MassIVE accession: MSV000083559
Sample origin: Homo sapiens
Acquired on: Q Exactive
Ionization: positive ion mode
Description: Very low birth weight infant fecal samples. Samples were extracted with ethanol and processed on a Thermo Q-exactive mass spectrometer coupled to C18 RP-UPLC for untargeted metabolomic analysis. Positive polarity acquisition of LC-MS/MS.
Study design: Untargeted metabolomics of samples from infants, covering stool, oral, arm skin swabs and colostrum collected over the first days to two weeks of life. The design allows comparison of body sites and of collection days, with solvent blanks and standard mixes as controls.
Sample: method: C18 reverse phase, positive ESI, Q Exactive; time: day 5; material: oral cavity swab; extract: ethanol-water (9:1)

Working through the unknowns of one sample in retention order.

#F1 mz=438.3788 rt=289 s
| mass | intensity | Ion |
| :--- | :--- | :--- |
| 57.0704 | 278 | C4H9+ |
| 71.0858 | 288 | C5H11+ |
| 85.1013 | 187 | C6H13+ |
| 89.0598 | 1000 |  |
| 90.0630 | 39 |  |
| 133.0859 | 611 |  |
| 134.0892 | 40 |  |
| 151.0967 | 47 | C6H15O4+ |
| 177.1122 | 102 |  |
| 195.1225 | 35 |  |
| 239.1489 | 398 | C10H23O6+ loss of C13H29N |
| 240.1523 | 44 |  |
| 421.3523 | 135 | C23H49O6+ loss of NH3 |
| 422.3554 | 43 |  |
Interpretation: Ion C23H52NO6+, likely [M+NH4]+ of C23H48O6; structure open. Likely class: Organooxygen compounds. (p = 0.90).
Structure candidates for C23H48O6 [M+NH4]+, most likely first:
- 2-[2-[2-[2-(2-tridecoxyethoxy)ethoxy]ethoxy]ethoxy]ethanol, CCCCCCCCCCCCCOCCOCCOCCOCCOCCO, p=30%
- CCCCCCCCCCCC(C)OCCOCCOCCOCCOCCO (in silico), p=7%
- not listed, p=63%

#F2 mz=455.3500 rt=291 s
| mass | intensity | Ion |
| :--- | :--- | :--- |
| 57.0704 | 271 | C4H9+ |
| 71.0859 | 310 | C5H11+ |
| 73.0287 | 226 | C3H5O2+ |
| 85.1013 | 164 | C6H13+ |
| 87.0441 | 88 | C4H7O2+ |
| 89.0598 | 624 |  |
| 95.0856 | 80 | C7H11+ |
| 109.1012 | 68 | C8H13+ |
| 119.0855 | 78 | C9H11+ |
| 133.0860 | 352 |  |
| 133.1010 | 87 | C10H13+ |
| 135.1168 | 97 | C10H15+ |
| 175.1119 | 64 | C12H15O+ |
| 177.1123 | 130 |  |
| 189.1637 | 375 | C14H21+ |
| 207.1744 | 1000 | C14H23O+ |
| 208.1779 | 137 |  |
| 215.1434 | 110 | C15H19O+ |
| 229.1588 | 720 | C16H21O+ |
| 230.1623 | 111 |  |
| 231.1743 | 74 | C16H23O+ |
| 233.1539 | 353 | C15H21O2+ |
| 234.1566 | 66 |  |
| 247.1692 | 258 | C16H23O2+ |
| 437.3395 | 208 | C30H45O2+ loss of H2O |
| 438.3440 | 93 |  |
| 447.3472 | 69 |  |
| 455.3526 | 590 | precursor |
Interpretation: Best ion formula, uncertain: C30H47O3+. This scan alone may not settle the call. (p = 0.76)

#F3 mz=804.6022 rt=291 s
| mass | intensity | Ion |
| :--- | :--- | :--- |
| 57.0704 | 354 | C4H9+ |
| 69.0703 | 35 |  |
| 71.0859 | 380 | C5H11+ |
| 73.0651 | 94 | C4H9O+ |
| 85.1013 | 240 | C6H13+ |
| 87.0442 | 157 | C4H7O2+ |
| 89.0598 | 1000 | C4H9O2+ |
| 90.0631 | 39 |  |
| 99.1169 | 42 | C7H15+ |
| 113.1325 | 31 |  |
| 117.0910 | 115 | C6H13O2+ |
| 131.0701 | 37 |  |
| 133.0859 | 603 | C6H13O3+ |
| 177.1122 | 167 | C8H17O4+ |
| 221.1384 | 31 |  |
| 447.3459 | 44 |  |
Interpretation: Tentatively CCCCCCCCCCCCCCOCCOCCOCCOCCOCCOCCOCCOCCOCCOCCOCCOCCOCCO or a related isomer (C40H82O14, [M+NH4]+). Likely class: Organooxygen compounds. (p = 0.52).
Structure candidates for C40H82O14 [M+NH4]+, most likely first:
- CCCCCCCCCCCCCCOCCOCCOCCOCCOCCOCCOCCOCCOCCOCCOCCOCCOCCO, p=52%
- not listed, p=48%

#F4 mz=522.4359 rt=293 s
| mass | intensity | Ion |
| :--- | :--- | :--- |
| 55.0548 | 111 | C4H7+ |
| 73.0651 | 1000 | C4H9O+ |
| 74.0684 | 33 |  |
| 89.0598 | 78 |  |
| 133.0860 | 40 |  |
| 145.1224 | 141 | C8H17O2+ |
Interpretation: Best ion formula, uncertain: C28H60NO7+. This ion alone may not settle the call. (p = 0.86)

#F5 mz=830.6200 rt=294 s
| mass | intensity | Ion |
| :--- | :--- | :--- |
| 57.0340 | 1000 | C3H5O+ |
| 59.0496 | 310 | C3H7O+ |
| 81.0703 | 56 | C6H9+ |
| 87.0441 | 38 |  |
| 89.0599 | 37 |  |
| 97.0648 | 30 |  |
| 99.0805 | 174 | C6H11O+ |
| 101.0963 | 50 | C6H13O+ |
| 115.0755 | 167 | C6H11O2+ |
| 117.0910 | 75 | C6H13O2+ |
| 157.1224 | 439 | C9H17O2+ |
| 158.1259 | 33 |  |
| 175.1331 | 38 |  |
| 184.0736 | 72 |  |
| 215.1647 | 47 | C12H23O3+ |
| 447.3448 | 32 |  |
Interpretation: Best ion formula, uncertain: C42H88NO14+. (p = 0.56).
Structure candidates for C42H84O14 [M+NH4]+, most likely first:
- C=CCOCC(C)OCC(C)OCC(C)OCC(C)OCC(C)OCC(C)OCC(C)OCC(C)OCC(C)OCC(C)OCC(C)OCC(C)OCC(C)O (in silico), p=8%
- C=CCOC(C)COC(C)COC(C)COC(C)COC(C)COC(C)COC(C)COC(C)COC(C)COC(C)COC(C)COC(C)COC(C)CO (in silico), p=5%
- not listed, p=87%

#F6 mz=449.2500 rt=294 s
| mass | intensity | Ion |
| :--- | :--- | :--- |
| 57.0703 | 174 | C4H9+ |
| 59.0609 | 41 |  |
| 69.0701 | 93 | C5H9+ |
| 71.0494 | 173 | C4H7O+ |
| 71.0858 | 171 | C5H11+ |
| 72.0527 | 43 |  |
| 74.0968 | 59 |  |
| 81.0701 | 59 | C6H9+ |
| 83.0856 | 50 | C6H11+ |
| 85.1014 | 54 | C6H13+ |
| 87.0441 | 54 | C4H7O2+ |
| 89.0598 | 350 | C4H9O2+ |
| 95.0858 | 51 | C7H11+ |
| 97.1014 | 47 | C7H13+ |
| 101.0596 | 62 | C5H9O2+ |
| 107.0852 | 38 | C8H11+ |
| 111.1170 | 39 | C8H15+ |
| 125.0962 | 45 | C8H13O+ |
| 133.0859 | 141 | C6H13O3+ |
| 151.0758 | 38 | C9H11O2+ |
| 180.0742 | 49 |  |
| 198.0845 | 37 |  |
| 225.0760 | 130 | C11H13O5+ |
| 226.0791 | 226 |  |
| 227.0808 | 203 |  |
| 239.1492 | 126 | C10H23O6+ |
| 255.2315 | 45 | C16H31O2+ loss of C7H7NaO5 |
| 449.2481 | 1000 | precursor |
Interpretation: Best ion formula, uncertain: C23H38NaO7+. This ion alone may not settle the call. (p = 0.61)

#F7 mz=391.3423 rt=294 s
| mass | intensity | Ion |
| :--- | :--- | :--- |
| 57.0704 | 509 | C4H9+ |
| 59.0608 | 63 |  |
| 71.0859 | 573 | C5H11+ |
| 72.0893 | 39 |  |
| 85.1013 | 284 | C6H13+ |
| 87.0442 | 73 | C4H7O2+ |
| 89.0598 | 633 |  |
| 97.0651 | 49 | C6H9O+ |
| 107.0702 | 52 | C4H11O3+ |
| 133.0859 | 286 |  |
| 149.0234 | 1000 |  |
| 150.0271 | 91 |  |
| 151.0963 | 68 | C6H15O4+ |
| 167.0339 | 115 |  |
| 169.0494 | 66 |  |
| 175.0964 | 47 | C8H15O4+ |
| 177.1124 | 54 |  |
| 195.1227 | 303 | C8H19O5+ loss of C14H28 |
Interpretation: Ion C22H47O5+, likely [M+H]+ of C22H46O5; structure open. Likely class: Organooxygen compounds. (p = 0.98).
Structure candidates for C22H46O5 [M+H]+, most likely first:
- 2-[2-[2-(2-tetradecoxyethoxy)ethoxy]ethoxy]ethanol, CCCCCCCCCCCCCCOCCOCCOCCOCCO, p=46%
- not listed, p=54%

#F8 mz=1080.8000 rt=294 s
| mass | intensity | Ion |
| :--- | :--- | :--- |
| 57.0340 | 132 | C3H5O+ |
| 59.0496 | 1000 | C3H7O+ |
| 87.0442 | 38 |  |
| 99.0804 | 46 | C6H11O+ |
| 115.0754 | 101 | C6H11O2+ |
| 117.0910 | 360 | C6H13O2+ |
| 175.1328 | 138 | C9H19O3+ |
| 233.1743 | 43 | C12H25O4+ |
Interpretation: Tentatively CC(O)COC(C)COC(C)COC(C)COC(C)COC(C)COC(C)COC(C)COC(C)COC(C)COC(C)COC(C)COC(C)COC(C)COC(C)COC(C)COC(C)COC(C)CO (C54H110O19, [M+NH4]+). Likely class: Organooxygen compounds. (p = 0.56).
Structure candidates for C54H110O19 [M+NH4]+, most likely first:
- CC(O)COC(C)COC(C)COC(C)COC(C)COC(C)COC(C)COC(C)COC(C)COC(C)COC(C)COC(C)COC(C)COC(C)COC(C)COC(C)COC(C)COC(C)CO, p=56%
- not listed, p=44%
